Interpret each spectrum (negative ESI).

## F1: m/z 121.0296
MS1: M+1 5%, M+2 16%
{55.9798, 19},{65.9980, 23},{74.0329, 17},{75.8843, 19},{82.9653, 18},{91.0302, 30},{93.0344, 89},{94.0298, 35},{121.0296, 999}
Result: Ion C7H5O2-, likely [M-H]- of C7H6O2; structure open. Retention time: 23.2 min.

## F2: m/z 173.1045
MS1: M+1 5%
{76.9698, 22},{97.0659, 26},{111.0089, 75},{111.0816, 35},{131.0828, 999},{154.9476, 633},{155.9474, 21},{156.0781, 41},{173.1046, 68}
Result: Likely Arginine, NC(N)=NCCCC(N)C(=O)O (C6H14N4O2, [M-H]-). Likely class: Carboxylic acids and derivatives. Estimated probability 0.79. Retention time: 23.3 min.
Peaks: 173.1046: C6H13N4O2- precursor | 156.0781: C6H10N3O2- loss of NH3 | 131.0828: C5H11N2O2- loss of CH2N2
Candidates for C6H14N4O2 [M-H]-, with the chance of each: Arginine, NC(N)=NCCCC(N)C(=O)O, p=0.79 | something else, p=0.21

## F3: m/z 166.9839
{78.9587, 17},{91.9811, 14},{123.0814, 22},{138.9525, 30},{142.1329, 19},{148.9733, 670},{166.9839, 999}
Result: Mass differences fit H2O to 148.9733. Ranked ion formulas (unconfirmed): C4H7O3S2- (60% of fragment height). The first would be C4H8O3S2 as [M-H]-. Under C4H7O3S2-: fragments: 148.9733 C4H5O2S2-, 138.9525 C2H3O3S2-. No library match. Retention time: 23.3 min.

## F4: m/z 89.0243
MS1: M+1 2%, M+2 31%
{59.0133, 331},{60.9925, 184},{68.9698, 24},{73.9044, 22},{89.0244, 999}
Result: Ion C3H5O3-, likely [M-H]- of C3H6O3; structure open. A better scan would help confirm this. Estimated probability 0.83. Retention time: 23.5 min.
Peaks: 89.0244: C3H5O3- precursor | 60.9925: CHO3- loss of C2H4 | 59.0133: C2H3O2- loss of CH2O
Candidates for C3H6O3 [M-H]-, with the chance of each: 3-hydroxypropionic acid, O=C(O)CCO, p=0.14 | Methoxyacetic acid, COCC(=O)O, p=0.05 | oxetane-2,2-diol, OC1(O)CCO1, p=0.05 | 2-(hydroxymethyl)oxiran-2-ol, OCC1(O)CO1, p=0.05 | 3-(hydroxymethyl)oxiran-2-ol, OCC1OC1O, p=0.04 | something else, p=0.67

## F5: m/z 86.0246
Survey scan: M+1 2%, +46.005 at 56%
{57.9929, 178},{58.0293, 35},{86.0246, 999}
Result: Best ion formula, uncertain: C3H4NO2-. Estimated probability 0.73. Retention time: 23.5 min.
Peaks: 86.0246: C3H4NO2- precursor | 58.0293: C2H4NO- loss of CO | 57.9929: CNO2- loss of C2H4

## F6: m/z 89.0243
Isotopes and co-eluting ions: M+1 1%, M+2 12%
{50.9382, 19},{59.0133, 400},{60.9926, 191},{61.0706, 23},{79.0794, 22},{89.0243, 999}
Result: Ion C3H5O3-, likely [M-H]- of C3H6O3; structure open. Estimated probability 0.88. Retention time: 23.6 min.
Peaks: 89.0243: C3H5O3- precursor | 60.9926: CHO3- loss of C2H4 | 59.0133: C2H3O2- loss of CH2O
Candidates for C3H6O3 [M-H]-, with the chance of each: oxetane-2,2-diol, OC1(O)CCO1, p=0.21 | 2-methyloxirane-2,3-diol, CC1(O)OC1O, p=0.11 | Methoxyacetic acid, COCC(=O)O, p=0.09 | Glyceraldehyde, O=CC(O)CO, p=0.06 | something else, p=0.53

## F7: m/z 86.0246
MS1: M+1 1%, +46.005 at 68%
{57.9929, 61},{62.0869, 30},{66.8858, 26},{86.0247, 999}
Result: Best ion formula, uncertain: C3H4NO2-. Estimated probability 0.52. Retention time: 23.7 min.
Peaks: 86.0247: C3H4NO2- precursor | 57.9929: CNO2- loss of C2H4
Candidates for C3H5NO2 [M-H]-, with the chance of each: Dehydroalanine, C=C(N)C(=O)O, p=0.26 | something else, p=0.74

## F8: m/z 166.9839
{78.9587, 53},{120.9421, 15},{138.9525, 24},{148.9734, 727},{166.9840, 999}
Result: Reads as iron adduct ion (FeC3H11O2S-). A better scan would help confirm this. Estimated probability 0.80. Retention time: 23.7 min.

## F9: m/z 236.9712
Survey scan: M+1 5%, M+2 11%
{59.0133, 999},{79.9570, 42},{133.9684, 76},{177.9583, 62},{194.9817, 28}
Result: Fragments with one fitting formula: 59.0133 C2H3O2-. Ranked ion formulas (unconfirmed): C6H5O8S- (60% of fragment height). The first would be C6H6O8S as [M-H]-. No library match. Retention time: 23.7 min.

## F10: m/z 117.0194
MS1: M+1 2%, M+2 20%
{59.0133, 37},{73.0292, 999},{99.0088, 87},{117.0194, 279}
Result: Likely Succinic acid, O=C(O)CCC(=O)O (C4H6O4, [M-H]-). Estimated probability 0.78. Retention time: 23.7 min.
Peaks: 117.0194: C4H5O4- precursor | 99.0088: C4H3O3- loss of H2O | 73.0292: C3H5O2- loss of CO2
Candidates for C4H6O4 [M-H]-, with the chance of each: Succinic acid, O=C(O)CCC(=O)O, p=0.78 | something else, p=0.22

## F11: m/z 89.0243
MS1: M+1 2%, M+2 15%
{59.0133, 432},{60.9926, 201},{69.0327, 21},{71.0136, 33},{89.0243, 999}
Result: Ion C3H5O3-, likely [M-H]- of C3H6O3; structure open. Estimated probability 0.89. Retention time: 23.7 min.
Peaks: 89.0243: C3H5O3- precursor | 71.0136: C3H3O2- loss of H2O | 60.9926: CHO3- loss of C2H4 | 59.0133: C2H3O2- loss of CH2O
Candidates for C3H6O3 [M-H]-, with the chance of each: 3-hydroxypropionic acid, O=C(O)CCO, p=0.49 | Dihydroxyacetone, O=C(CO)CO, p=0.14 | oxetane-2,2-diol, OC1(O)CCO1, p=0.03 | something else, p=0.34

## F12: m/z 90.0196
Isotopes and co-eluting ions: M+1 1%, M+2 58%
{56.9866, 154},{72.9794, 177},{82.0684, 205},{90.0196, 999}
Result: Best ion formula, uncertain: C2H4NO3-. Retention time: 23.8 min.

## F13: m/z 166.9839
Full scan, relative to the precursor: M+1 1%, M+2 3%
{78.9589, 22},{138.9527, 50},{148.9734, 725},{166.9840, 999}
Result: Reads as iron adduct ion (FeC3H11O2S-). A better scan would help confirm this. Estimated probability 0.80. Retention time: 23.8 min.

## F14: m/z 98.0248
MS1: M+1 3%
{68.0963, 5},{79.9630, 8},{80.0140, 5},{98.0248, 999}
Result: Ion formula C4H4NO2-; adduct and structure open. Retention time: 23.8 min.

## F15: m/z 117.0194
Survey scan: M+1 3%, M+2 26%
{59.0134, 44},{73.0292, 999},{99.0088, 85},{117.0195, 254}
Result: Likely Succinic acid, O=C(O)CCC(=O)O (C4H6O4, [M-H]-). Estimated probability 0.78. Retention time: 23.9 min.
Peaks: 117.0195: C4H5O4- precursor | 99.0088: C4H3O3- loss of H2O | 73.0292: C3H5O2- loss of CO2 | 59.0134: C2H3O2- acetate or sugar cross-ring ion
Candidates for C4H6O4 [M-H]-, with the chance of each: Succinic acid, O=C(O)CCC(=O)O, p=0.78 | something else, p=0.22

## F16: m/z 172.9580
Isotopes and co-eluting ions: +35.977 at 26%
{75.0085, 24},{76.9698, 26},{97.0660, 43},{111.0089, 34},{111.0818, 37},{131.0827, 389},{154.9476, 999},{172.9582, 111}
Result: Mass differences fit H2O to 154.9476. No formula scored well. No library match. Retention time: 23.9 min.

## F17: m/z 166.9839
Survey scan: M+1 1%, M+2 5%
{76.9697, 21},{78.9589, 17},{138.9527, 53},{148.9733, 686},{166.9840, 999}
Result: Reads as iron adduct ion (FeC3H11O2S-). A better scan would help confirm this. Estimated probability 0.80. Retention time: 23.9 min.

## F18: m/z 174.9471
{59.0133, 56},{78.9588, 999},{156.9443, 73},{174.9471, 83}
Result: Reads as inorganic or metal-containing ion. Estimated probability 0.80. Retention time: 24.0 min.

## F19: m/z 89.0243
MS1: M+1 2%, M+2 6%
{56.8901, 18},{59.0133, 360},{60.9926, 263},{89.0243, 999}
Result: Best ion formula, uncertain: C3H5O3-. Estimated probability 0.54. Retention time: 24.0 min.
Peaks: 89.0243: C3H5O3- precursor | 60.9926: CHO3- loss of C2H4 | 59.0133: C2H3O2- loss of CH2O

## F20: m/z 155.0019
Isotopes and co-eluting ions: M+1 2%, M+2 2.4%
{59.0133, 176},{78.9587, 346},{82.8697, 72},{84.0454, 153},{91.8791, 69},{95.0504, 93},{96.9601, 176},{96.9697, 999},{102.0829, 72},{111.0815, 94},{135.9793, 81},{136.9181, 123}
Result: Reads as inorganic or metal-containing ion. A better scan would help confirm this. Estimated probability 0.78. Retention time: 24.0 min.

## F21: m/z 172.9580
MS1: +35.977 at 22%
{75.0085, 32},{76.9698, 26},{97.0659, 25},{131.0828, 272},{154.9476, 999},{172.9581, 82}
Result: Reads as inorganic or metal-containing ion. Estimated probability 0.80. Retention time: 24.0 min.

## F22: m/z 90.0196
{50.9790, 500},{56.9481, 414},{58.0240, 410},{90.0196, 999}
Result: Best ion formula, uncertain: C2H4NO3-. Retention time: 24.0 min.

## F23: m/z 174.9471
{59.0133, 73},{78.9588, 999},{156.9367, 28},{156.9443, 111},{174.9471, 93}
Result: Reads as inorganic or metal-containing ion. Estimated probability 0.80. Retention time: 24.1 min.

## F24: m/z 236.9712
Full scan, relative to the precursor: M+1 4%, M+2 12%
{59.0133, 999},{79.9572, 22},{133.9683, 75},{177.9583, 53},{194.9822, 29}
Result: Fragments with one fitting formula: 59.0133 C2H3O2-. Ranked ion formulas (unconfirmed): C6H5O8S- (66% of fragment height). The first would be C6H6O8S as [M-H]-. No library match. Retention time: 24.1 min.

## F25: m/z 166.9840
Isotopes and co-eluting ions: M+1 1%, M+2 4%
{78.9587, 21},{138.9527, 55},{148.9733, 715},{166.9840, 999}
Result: Reads as inorganic or metal-containing ion. A better scan would help confirm this. Estimated probability 0.78. Retention time: 24.2 min.

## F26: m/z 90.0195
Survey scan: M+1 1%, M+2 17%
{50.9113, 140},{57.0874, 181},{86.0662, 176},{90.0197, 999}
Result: Best ion formula, uncertain: C2H4NO3-. Retention time: 24.2 min.

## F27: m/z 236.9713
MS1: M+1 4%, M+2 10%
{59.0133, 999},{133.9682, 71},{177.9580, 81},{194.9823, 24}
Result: Fragments with one fitting formula: 59.0133 C2H3O2-. Ranked ion formulas (unconfirmed): C6H5O8S- (71% of fragment height). The first would be C6H6O8S as [M-H]-. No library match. Retention time: 24.3 min.

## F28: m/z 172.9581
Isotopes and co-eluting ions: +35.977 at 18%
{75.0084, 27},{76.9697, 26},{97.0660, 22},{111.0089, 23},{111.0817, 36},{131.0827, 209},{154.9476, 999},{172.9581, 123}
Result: Reads as inorganic or metal-containing ion. Estimated probability 0.80. Retention time: 24.3 min.

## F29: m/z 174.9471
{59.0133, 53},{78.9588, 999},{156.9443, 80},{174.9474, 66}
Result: Reads as inorganic or metal-containing ion. Estimated probability 0.80. Retention time: 24.3 min.

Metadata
Organism or sample type: Mus musculus
Instrument: Thermo Exactive Plus Orbitrap
Study design: Mouse bone marrow-derived macrophages were stimulated with LPS, cystine starvation, or both to study a lytic cell death driven by innate immune signaling and metabolic disruption. Polar metabolites were profiled by untargeted HILIC LC-MS in positive and negative modes.
Material: bone marrow-derived macrophages
Method: HILIC, negative mode
Treatment: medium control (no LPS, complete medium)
Genotype: wild type
Time: 9 h
Dataset: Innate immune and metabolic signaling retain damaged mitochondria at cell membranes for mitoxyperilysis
